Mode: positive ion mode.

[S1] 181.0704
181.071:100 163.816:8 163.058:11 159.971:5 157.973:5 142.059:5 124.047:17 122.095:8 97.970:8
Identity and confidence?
Tentative composition C6H13O6+. Eluted at 1.6 min.

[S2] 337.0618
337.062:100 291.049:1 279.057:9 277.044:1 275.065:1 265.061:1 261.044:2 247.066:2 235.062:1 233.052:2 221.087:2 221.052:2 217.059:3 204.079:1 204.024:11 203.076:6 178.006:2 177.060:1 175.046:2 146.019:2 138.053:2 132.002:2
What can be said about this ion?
Tentative composition C10H9N8O6+. A better scan would help confirm this. Eluted at 0.3 min.
Possible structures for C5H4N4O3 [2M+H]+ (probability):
Uric acid, O=c1[nH]c(=O)c2[nH]c(O)nc2[nH]1 30%
not listed 70%
Annotated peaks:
146.019 C3H4N3O4+
204.024 C5H6N3O6+
217.059 C9H7N5O2+•
279.057 C8H7N8O4+ loss of C2H2O2
337.062 C10H9N8O6+ precursor

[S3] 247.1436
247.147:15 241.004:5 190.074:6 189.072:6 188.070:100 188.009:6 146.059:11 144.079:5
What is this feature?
Tentative composition C14H19N2O2+. A better scan would help confirm this. Eluted at 1.9 min.
Annotated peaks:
146.059 C9H8NO+
188.070 C11H10NO2+ loss of C3H9N

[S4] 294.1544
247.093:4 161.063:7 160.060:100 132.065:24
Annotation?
Likely formula C12H23NO7 ([M+H]+, ion C12H24NO7+). Likely class: Carboxylic acids and derivatives. Eluted at 0.4 min.
Annotated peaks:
132.065 C5H10NO3+
160.060 C6H10NO4+

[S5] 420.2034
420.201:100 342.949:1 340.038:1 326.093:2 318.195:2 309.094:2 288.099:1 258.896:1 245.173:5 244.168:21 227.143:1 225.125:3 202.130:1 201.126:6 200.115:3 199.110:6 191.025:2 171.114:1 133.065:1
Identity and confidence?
Likely formula C22H29NO7 ([M+H]+, ion C22H30NO7+). A better scan would help confirm this. Eluted at 2.2 min.
Possible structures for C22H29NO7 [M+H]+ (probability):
O=C(O)C1OC(Oc2ccc3c(c2)C24CCCCC2C(C3)NCC4)C(O)C(O)C1O 35%
O=C(O)C1OC(Oc2ccc3c(c2)C24CCNC(CC2)CC4CC3)C(O)C(O)C1O 9%
not listed 56%
Annotated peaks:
133.065 C9H9O+
199.110 C14H15O+
227.143 C16H19O+
244.168 C16H22NO+
420.201 C22H30NO7+ precursor

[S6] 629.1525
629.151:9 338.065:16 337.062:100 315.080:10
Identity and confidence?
Tentative formulas, best first: C27H33O15S+ (100% of fragment height). Eluted at 0.3 min.

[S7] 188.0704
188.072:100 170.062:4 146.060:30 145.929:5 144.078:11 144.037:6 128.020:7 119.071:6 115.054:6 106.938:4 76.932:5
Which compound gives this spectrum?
Losses from the precursor: C2H2O to 146.060. Fragments with one fitting formula: 115.054 C9H7+. Eluted at 1.2 min.

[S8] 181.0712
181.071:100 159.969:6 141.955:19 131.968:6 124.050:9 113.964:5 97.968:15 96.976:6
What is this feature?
Composition C7H9N4O2+; not identified further. Eluted at 1.8 min.

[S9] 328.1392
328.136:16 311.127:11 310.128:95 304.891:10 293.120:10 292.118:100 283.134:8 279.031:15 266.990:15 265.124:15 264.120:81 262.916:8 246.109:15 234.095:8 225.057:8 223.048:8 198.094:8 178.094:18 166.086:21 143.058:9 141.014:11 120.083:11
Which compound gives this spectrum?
Likely formula C15H21NO7 ([M+H]+, ion C15H22NO7+). Eluted at 0.7 min.
Annotated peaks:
166.086 C9H12NO2+
292.118 C15H18NO5+ loss of 2 H2O
310.128 C15H20NO6+ loss of H2O
328.136 C15H22NO7+ precursor

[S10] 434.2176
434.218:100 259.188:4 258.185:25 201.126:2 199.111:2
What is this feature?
[M+H]+ of C23H31NO7; a weak lead is dextrorphan O-glucuronide, CN1CCC23CCCCC2C1Cc1ccc(OC2OC(C(=O)O)C(O)C(O)C2O)cc13 or something close to it. Likely class: Morphinans. Eluted at 2.2 min.
Possible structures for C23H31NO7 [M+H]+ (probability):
dextrorphan O-glucuronide, CN1CCC23CCCCC2C1Cc1ccc(OC2OC(C(=O)O)C(O)C(O)C2O)cc13 68%
C[N+]1(C2OC(C(=O)[O-])C(O)C(O)C2O)CCC23CCCCC2C1Cc1ccc(O)cc13 (in silico) 3%
not listed 29%
Annotated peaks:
199.111 C14H15O+
201.126 C14H17O+
258.185 C17H24NO+
434.218 C23H32NO7+ precursor

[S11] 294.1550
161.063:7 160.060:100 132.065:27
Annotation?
Likely formula C12H23NO7 ([M+H]+, ion C12H24NO7+). Likely class: Carboxylic acids and derivatives. Eluted at 0.4 min.
Annotated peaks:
132.065 C5H10NO3+
160.060 C6H10NO4+

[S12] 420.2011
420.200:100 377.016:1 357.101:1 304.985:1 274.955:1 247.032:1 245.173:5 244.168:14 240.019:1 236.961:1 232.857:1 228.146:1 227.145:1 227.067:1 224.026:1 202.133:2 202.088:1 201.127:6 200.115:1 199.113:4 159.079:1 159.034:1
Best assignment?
Likely formula C22H29NO7 ([M+H]+, ion C22H30NO7+). A better scan would help confirm this. Eluted at 2.1 min.
Possible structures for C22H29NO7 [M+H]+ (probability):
O=C(O)C1OC(Oc2ccc3c(c2)C24CCCCC2C(C3)NCC4)C(O)C(O)C1O 35%
O=C(O)C1OC(Oc2ccc3c(c2)C24CCNC(CC2)CC4CC3)C(O)C(O)C1O 9%
not listed 56%
Annotated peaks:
159.079 C11H11O+
201.127 C14H17O+
244.168 C16H22NO+
420.200 C22H30NO7+ precursor

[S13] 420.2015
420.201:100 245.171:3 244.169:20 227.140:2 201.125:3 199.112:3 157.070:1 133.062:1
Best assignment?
Likely formula C22H29NO7 ([M+H]+, ion C22H30NO7+). A better scan would help confirm this. Eluted at 2.2 min.
Possible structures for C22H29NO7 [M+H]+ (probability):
O=C(O)C1OC(Oc2ccc3c(c2)C24CCCCC2C(C3)NCC4)C(O)C(O)C1O 35%
O=C(O)C1OC(Oc2ccc3c(c2)C24CCNC(CC2)CC4CC3)C(O)C(O)C1O 9%
not listed 56%
Annotated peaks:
199.112 C14H15O+
244.169 C16H22NO+
420.201 C22H30NO7+ precursor

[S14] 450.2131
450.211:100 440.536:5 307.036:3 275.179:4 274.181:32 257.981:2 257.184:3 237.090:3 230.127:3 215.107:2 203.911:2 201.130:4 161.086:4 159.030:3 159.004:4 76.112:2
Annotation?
Tentative composition C23H32NO8+. A better scan would help confirm this. Eluted at 2.3 min.

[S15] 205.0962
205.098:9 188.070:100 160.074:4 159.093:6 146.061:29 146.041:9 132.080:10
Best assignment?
[M+H]+ of C11H12N2O2; a weak lead is Tryptophan, NC(Cc1c[nH]c2ccccc12)C(=O)O or something close to it. A better scan would help confirm this. Eluted at 1.2 min.
Possible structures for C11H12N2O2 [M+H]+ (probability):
Tryptophan, NC(Cc1c[nH]c2ccccc12)C(=O)O 32%
2-(1H-indol-3-ylmethylamino)acetic acid, O=C(O)CNCc1c[nH]c2ccccc12 11%
not listed 57%
Annotated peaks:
132.080 C9H10N+ loss of C2H3NO2
160.074 C10H10NO+ loss of CH3NO
188.070 C11H10NO2+ loss of NH3
205.098 C11H13N2O2+ precursor

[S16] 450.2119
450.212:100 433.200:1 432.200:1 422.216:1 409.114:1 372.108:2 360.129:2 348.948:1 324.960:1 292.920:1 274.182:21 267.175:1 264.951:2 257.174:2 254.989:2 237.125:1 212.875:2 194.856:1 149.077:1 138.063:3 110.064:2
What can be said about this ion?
Tentative composition C23H32NO8+. A better scan would help confirm this. Eluted at 2.3 min.

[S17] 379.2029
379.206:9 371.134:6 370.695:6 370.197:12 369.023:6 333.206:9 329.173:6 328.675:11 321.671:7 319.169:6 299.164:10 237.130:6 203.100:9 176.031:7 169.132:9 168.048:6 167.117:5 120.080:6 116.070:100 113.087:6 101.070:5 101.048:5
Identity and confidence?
Fragments with one fitting formula: 120.080 C8H10N+, 116.070 C5H10NO2+, 101.070 C4H9N2O+. Eluted at 2.3 min.

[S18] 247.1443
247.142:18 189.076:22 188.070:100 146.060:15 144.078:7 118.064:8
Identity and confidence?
Tentative composition C14H19N2O2+. A better scan would help confirm this. Eluted at 2.0 min.
Annotated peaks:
118.064 C8H8N+
146.060 C9H8NO+
188.070 C11H10NO2+ loss of C3H9N
247.142 C14H19N2O2+ precursor

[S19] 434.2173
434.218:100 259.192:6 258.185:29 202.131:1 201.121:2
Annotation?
[M+H]+ of C23H31NO7; a weak lead is dextrorphan O-glucuronide, CN1CCC23CCCCC2C1Cc1ccc(OC2OC(C(=O)O)C(O)C(O)C2O)cc13 or something close to it. Likely class: Morphinans. A better scan would help confirm this. Eluted at 2.2 min.
Possible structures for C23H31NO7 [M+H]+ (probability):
dextrorphan O-glucuronide, CN1CCC23CCCCC2C1Cc1ccc(OC2OC(C(=O)O)C(O)C(O)C2O)cc13 62%
not listed 38%
Annotated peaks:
258.185 C17H24NO+
434.218 C23H32NO7+ precursor

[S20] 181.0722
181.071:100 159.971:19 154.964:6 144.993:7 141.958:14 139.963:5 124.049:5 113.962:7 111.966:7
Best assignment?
Reads as inorganic or metal-containing ion. Eluted at 1.6 min.

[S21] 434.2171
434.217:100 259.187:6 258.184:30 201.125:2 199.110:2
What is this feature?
[M+H]+ of C23H31NO7; a weak lead is dextrorphan O-glucuronide, CN1CCC23CCCCC2C1Cc1ccc(OC2OC(C(=O)O)C(O)C(O)C2O)cc13 or something close to it. Likely class: Morphinans. A better scan would help confirm this. Eluted at 2.2 min.
Possible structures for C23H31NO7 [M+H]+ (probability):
dextrorphan O-glucuronide, CN1CCC23CCCCC2C1Cc1ccc(OC2OC(C(=O)O)C(O)C(O)C2O)cc13 67%
CN1CCC23CCC1CC2CCc1ccc(OC2OC(C(=O)O)C(O)C(O)C2O)cc13 3%
not listed 30%
Annotated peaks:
258.184 C17H24NO+
434.217 C23H32NO7+ precursor

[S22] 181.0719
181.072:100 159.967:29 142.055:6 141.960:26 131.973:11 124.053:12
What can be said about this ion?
Tentative composition C7H9N4O2+. Eluted at 1.7 min.

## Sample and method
Organism: Homo sapiens
Acquired on: maXis
Title: DrugMetabolism
Tags: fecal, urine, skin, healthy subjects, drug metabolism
